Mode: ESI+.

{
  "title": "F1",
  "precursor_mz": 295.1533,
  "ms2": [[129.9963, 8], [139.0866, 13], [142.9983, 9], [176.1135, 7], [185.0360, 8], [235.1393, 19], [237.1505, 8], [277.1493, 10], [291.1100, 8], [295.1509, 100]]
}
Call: Tentative composition C14H24NaO5+. This scan alone may not settle the call. Retention time: 4.8 min.

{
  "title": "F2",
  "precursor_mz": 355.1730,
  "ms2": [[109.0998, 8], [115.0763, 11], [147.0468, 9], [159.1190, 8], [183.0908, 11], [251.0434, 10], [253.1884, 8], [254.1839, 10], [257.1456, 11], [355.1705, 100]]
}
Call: Tentative composition C16H28NaO7+. The call may need more than this one scan. Retention time: 4.8 min.

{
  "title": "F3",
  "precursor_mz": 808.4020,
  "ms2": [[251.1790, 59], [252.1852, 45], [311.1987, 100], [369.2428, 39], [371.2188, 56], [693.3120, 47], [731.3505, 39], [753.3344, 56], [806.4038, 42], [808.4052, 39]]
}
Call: No confident match or formula. Retention time: 5.6 min.

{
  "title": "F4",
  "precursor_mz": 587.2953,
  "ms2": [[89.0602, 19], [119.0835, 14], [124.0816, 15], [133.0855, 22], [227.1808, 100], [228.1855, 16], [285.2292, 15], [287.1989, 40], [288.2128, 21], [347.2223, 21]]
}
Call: Fragments with one fitting formula: 89.0602 C4H9O2+. Retention time: 5.8 min.

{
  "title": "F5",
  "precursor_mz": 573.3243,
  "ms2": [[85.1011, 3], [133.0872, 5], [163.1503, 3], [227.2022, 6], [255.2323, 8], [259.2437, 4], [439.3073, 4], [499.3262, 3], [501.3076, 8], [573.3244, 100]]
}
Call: Fragments with one fitting formula: 85.1011 C6H13+. Retention time: 6.8 min.

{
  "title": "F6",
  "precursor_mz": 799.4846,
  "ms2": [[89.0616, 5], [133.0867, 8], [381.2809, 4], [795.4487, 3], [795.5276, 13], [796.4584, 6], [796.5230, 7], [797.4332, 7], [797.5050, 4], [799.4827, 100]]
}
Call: Unassigned. Retention time: 6.8 min.

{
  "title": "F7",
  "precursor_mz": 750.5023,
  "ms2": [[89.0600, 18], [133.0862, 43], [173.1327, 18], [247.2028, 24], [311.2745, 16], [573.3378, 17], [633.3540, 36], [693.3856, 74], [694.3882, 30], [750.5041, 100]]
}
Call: Fragments with one fitting formula: 173.1327 C13H17+, 89.0600 C4H9O2+. Retention time: 6.8 min.

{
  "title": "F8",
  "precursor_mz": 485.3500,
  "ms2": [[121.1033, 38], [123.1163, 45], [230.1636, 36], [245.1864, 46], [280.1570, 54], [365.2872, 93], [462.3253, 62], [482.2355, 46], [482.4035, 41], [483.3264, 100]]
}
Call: Fragments with one fitting formula: 123.1163 C9H15+. Retention time: 7.3 min.

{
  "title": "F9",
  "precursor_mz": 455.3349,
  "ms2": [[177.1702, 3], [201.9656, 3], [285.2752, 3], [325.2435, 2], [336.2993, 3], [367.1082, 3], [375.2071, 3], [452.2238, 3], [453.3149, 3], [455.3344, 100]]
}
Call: Tentative composition C24H48NaO6+. Another ion of the same compound would help confirm this. Retention time: 7.6 min.

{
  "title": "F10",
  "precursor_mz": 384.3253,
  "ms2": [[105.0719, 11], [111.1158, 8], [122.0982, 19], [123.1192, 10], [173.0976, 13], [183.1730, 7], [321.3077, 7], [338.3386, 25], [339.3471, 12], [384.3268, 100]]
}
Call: Tentative composition C26H42NO+. Retention time: 7.8 min.

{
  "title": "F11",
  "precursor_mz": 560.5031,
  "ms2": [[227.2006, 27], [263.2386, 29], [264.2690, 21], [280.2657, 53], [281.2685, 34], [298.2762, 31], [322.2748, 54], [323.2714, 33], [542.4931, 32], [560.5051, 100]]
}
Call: Tentative composition C36H66NO3+. Retention time: 8.6 min.

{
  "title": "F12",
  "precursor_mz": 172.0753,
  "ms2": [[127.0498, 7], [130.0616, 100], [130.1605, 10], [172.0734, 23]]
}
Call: Tentative composition C11H10NO+. This scan alone may not settle the call. Some main peaks are unassigned, so the spectrum may be mixed. Retention time: 9.3 min.

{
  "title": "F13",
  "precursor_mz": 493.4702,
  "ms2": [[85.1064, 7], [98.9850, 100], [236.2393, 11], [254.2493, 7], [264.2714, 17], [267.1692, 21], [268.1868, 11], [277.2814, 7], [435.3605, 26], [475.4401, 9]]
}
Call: Unknown. Retention time: 9.4 min.

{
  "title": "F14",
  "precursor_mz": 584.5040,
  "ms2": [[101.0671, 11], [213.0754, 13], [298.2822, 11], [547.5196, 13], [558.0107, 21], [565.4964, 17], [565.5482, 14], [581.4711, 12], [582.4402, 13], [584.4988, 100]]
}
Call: Tentative composition C36H67NNaO3+. Another ion of the same compound would help confirm this. Retention time: 9.5 min.

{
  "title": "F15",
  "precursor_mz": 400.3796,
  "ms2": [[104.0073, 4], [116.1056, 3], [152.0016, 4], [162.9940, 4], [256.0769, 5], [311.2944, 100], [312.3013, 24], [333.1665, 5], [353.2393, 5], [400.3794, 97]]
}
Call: Tentative composition C24H50NO3+. This scan alone may not settle the call. Retention time: 10.0 min.
Annotated peaks: m/z 311.2944 C20H39O2+; m/z 400.3794 C24H50NO3+ precursor

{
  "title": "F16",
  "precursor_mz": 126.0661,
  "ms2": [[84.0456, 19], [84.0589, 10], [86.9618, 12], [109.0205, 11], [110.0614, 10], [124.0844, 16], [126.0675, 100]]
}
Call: Tentative composition C5H8N3O+. Retention time: 10.3 min.

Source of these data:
Organism or sample type: Homo sapiens
MS platform: maXis impact HD
Study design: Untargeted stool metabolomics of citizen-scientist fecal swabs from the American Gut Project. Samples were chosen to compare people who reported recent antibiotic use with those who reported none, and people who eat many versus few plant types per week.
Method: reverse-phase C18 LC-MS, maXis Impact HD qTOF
Material: stool (fecal swab)
Extract: 90% ethanol-water
Title: American Gut Phase 1 - Metabolomics
